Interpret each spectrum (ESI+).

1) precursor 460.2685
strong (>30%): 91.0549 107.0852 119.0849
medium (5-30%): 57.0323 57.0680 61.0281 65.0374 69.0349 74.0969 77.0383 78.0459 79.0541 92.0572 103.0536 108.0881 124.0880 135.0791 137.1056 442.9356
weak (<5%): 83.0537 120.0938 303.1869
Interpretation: Low-mass fragments fit 107.0852 C8H11+, 91.0549 C7H7+, 79.0541 C6H7+, 77.0383 C6H5+, 74.0969 C4H12N+, 61.0281 C2H5O2+. Often a marker: 91.0549 (benzyl or tropylium); isomers are possible. No confident formula. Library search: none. Elutes at 20.5 min.

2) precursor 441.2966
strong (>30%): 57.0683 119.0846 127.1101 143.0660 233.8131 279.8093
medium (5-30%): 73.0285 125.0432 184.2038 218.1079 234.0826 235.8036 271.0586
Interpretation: Composition C26H42NaO4+; not identified further. Another ion of the same compound would help confirm this. Some main peaks are unassigned, so the spectrum may be mixed. Elutes at 20.5 min.

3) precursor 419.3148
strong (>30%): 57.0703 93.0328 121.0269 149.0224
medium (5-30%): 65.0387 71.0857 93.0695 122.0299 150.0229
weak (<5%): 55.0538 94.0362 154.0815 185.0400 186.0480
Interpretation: Composition C26H43O4+; not identified further. This scan alone may not settle the call. Elutes at 20.6 min.

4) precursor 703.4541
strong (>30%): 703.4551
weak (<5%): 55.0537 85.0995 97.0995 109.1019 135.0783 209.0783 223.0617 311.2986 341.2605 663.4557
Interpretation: Best ion formula, uncertain: C42H64NaO7+. Another ion of the same compound would help confirm this. Elutes at 20.6 min.

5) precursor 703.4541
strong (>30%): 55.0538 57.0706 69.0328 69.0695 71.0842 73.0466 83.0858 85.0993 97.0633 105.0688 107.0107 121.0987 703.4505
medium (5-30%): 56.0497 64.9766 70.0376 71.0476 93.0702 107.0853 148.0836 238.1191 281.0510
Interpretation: Low-mass fragments fit 107.0853 C8H11+, 93.0702 C7H9+, 83.0858 C6H11+, 69.0695 C5H9+, 57.0706 C4H9+, 56.0497 C3H6N+, 55.0538 C4H7+. No confident formula. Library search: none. Elutes at 20.6 min.

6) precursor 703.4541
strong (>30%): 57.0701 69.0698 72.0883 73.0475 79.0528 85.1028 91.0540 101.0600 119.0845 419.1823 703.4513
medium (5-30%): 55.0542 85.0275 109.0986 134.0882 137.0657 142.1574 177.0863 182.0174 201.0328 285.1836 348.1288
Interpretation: Best ion formula, uncertain: C42H64NaO7+. Another ion of the same compound would help confirm this. Elutes at 20.6 min.

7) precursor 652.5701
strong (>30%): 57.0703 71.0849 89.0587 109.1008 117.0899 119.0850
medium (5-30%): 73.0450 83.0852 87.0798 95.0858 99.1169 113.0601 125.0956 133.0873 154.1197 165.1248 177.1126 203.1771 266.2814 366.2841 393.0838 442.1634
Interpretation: Best ion formula, uncertain: C36H78NO8+. Confidence 0.57. Elutes at 20.6 min.
Assigned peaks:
57.0703 = C4H9+
71.0849 = C5H11+
83.0852 = C6H11+
87.0798 = C5H11O+
95.0858 = C7H11+
99.1169 = C7H15+
109.1008 = C8H13+
113.0601 = C6H9O2+
119.0850 = C9H11+
125.0956 = C8H13O+
366.2841 = C18H40NO6+

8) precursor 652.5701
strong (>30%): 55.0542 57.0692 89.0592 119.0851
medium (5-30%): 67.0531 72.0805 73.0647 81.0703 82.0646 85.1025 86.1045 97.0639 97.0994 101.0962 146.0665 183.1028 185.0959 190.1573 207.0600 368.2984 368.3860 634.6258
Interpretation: Low-mass fragments fit 119.0851 C9H11+, 101.0962 C6H13O+, 89.0592 C4H9O2+, 82.0646 C5H8N+, 81.0703 C6H9+, 73.0647 C4H9O+, 72.0805 C4H10N+, 55.0542 C4H7+. Often a marker: 89.0592 (polyethylene glycol unit); isomers are possible. No confident formula. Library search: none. Elutes at 20.6 min.

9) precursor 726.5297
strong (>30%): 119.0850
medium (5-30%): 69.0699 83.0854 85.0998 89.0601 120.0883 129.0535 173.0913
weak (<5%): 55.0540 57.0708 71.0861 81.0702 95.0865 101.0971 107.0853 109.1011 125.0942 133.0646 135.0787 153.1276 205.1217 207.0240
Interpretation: Low-mass fragments fit 89.0601 C4H9O2+, 83.0854 C6H11+, 69.0699 C5H9+. No confident formula. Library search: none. Elutes at 20.7 min.

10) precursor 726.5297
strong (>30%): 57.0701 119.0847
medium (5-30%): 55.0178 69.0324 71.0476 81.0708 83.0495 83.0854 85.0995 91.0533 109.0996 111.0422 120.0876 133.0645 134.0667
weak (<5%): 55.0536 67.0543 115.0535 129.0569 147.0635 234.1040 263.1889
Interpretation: Low-mass fragments fit 83.0854 C6H11+, 83.0495 C5H7O+, 57.0701 C4H9+, 55.0178 C3H3O+. No confident formula. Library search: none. Elutes at 20.7 min.

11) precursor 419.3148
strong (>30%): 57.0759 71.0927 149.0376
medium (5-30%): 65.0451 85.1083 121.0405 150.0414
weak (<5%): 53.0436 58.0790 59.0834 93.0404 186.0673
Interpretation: Composition C26H43O4+; not identified further. This scan alone may not settle the call. Elutes at 20.7 min.

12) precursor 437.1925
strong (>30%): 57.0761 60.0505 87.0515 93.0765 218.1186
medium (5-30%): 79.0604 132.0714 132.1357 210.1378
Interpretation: Best ion formula, uncertain: C24H30NaO6+. This scan alone may not settle the call. Some main peaks are unassigned, so the spectrum may be mixed. Elutes at 20.7 min.

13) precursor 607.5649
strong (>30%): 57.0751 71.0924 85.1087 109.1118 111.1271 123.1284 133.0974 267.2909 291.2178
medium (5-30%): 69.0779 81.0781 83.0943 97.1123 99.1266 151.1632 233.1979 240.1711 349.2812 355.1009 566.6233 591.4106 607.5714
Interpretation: Composition C39H75O4+; not identified further. This scan alone may not settle the call. Elutes at 20.7 min.

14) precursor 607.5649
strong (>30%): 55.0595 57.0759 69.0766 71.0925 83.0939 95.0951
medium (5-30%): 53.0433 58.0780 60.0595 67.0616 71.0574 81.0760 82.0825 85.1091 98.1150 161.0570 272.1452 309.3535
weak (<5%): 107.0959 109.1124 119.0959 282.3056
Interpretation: Composition C39H75O4+; not identified further. This scan alone may not settle the call. Some main peaks are unassigned, so the spectrum may be mixed. Elutes at 20.7 min.

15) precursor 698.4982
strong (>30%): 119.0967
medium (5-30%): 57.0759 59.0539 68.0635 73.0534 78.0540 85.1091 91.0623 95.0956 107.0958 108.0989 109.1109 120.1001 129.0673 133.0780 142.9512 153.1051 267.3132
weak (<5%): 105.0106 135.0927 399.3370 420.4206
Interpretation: Best ion formula, uncertain: C42H68NO7+. This scan alone may not settle the call. Some main peaks are unassigned, so the spectrum may be mixed. Elutes at 20.7 min.

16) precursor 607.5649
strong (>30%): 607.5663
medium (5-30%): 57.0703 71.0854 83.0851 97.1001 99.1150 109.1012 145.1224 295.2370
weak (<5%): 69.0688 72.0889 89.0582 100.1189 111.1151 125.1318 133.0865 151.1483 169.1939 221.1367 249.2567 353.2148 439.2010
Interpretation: Best ion formula, uncertain: C39H75O4+. Elutes at 20.7 min.

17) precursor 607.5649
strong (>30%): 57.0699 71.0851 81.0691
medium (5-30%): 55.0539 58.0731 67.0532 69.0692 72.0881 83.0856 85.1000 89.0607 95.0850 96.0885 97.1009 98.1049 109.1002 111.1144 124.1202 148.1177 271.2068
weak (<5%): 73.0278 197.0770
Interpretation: Ion C39H75O4+, likely [M+H-H2O]+ of C39H76O5; structure open. Confidence 0.85. Elutes at 20.7 min.
Assigned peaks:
55.0539 = C4H7+
57.0699 = C4H9+
69.0692 = C5H9+
71.0851 = C5H11+
73.0278 = C3H5O2+
81.0691 = C6H9+
83.0856 = C6H11+
95.0850 = C7H11+
97.1009 = C7H13+
271.2068 = C19H27O+

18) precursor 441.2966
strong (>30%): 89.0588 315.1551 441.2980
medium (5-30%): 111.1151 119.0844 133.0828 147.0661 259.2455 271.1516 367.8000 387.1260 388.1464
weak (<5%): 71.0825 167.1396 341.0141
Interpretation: Best ion formula, uncertain: C26H42NaO4+. This scan alone may not settle the call. Elutes at 20.7 min.

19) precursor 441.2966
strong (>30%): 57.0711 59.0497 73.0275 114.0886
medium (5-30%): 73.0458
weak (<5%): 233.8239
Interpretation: Composition C26H42NaO4+; not identified further. Another ion of the same compound would help confirm this. Elutes at 20.7 min.

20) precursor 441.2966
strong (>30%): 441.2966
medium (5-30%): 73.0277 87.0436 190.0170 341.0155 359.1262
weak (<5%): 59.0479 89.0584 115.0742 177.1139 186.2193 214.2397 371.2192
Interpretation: Composition C26H42NaO4+; not identified further. Another ion of the same compound would help confirm this. Elutes at 20.7 min.

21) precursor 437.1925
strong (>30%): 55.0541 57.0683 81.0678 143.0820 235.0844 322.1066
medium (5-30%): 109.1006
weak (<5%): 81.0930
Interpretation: Best ion formula, uncertain: C24H30NaO6+. This scan alone may not settle the call. Elutes at 20.8 min.

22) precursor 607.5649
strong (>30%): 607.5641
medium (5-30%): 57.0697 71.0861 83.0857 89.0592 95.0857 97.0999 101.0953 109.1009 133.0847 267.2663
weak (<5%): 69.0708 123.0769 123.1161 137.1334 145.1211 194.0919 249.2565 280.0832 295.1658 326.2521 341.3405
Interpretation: Best ion formula, uncertain: C39H75O4+. Elutes at 20.8 min.
Assigned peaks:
57.0697 = C4H9+
69.0708 = C5H9+
71.0861 = C5H11+
83.0857 = C6H11+
95.0857 = C7H11+
101.0953 = C6H13O+
109.1009 = C8H13+
123.1161 = C9H15+
137.1334 = C10H17+
341.3405 = C22H45O2+
607.5641 = precursor

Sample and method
Species: Tolypocladium inflatum
MS platform: 6545 Q-TOF LC/MS
Preparation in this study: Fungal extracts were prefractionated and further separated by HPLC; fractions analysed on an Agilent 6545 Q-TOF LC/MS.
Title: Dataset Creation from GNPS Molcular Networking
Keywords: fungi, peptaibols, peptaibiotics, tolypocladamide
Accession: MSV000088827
